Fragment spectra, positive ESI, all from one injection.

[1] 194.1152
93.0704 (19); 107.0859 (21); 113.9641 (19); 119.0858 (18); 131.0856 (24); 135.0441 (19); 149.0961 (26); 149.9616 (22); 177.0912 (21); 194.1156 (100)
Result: No confident formula. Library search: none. Eluted at 2.6 min.

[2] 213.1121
55.0550 (16) "C4H7+"; 83.0861 (56) "C6H11+"; 93.0704 (14) "C7H9+"; 95.0860 (21) "C7H11+"; 111.0807 (29) "C7H11O+"; 154.1226 (20); 157.0860 (18) "C8H13O3+ (C3H4O lost)"; 167.0704 (13) "C9H11O3+ (C2H6O lost)"; 175.0966 (25) "C8H15O4+ (C3H2 lost)"; 213.1121 (100) "C11H17O4+ precursor"
Result: Ion C11H17O4+, likely [M+H]+ of C11H16O4; structure open. (p = 0.83). Eluted at 2.6 min.

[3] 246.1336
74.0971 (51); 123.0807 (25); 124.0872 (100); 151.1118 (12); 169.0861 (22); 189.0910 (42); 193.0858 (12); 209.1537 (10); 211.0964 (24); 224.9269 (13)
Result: Best ion formula, uncertain: C11H20NO5+. Eluted at 2.6 min.

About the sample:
Sample origin: Homo sapiens
Mass spectrometer: Q Exactive
Study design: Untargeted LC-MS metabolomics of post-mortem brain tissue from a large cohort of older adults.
Sample: material: brain tissue
Title: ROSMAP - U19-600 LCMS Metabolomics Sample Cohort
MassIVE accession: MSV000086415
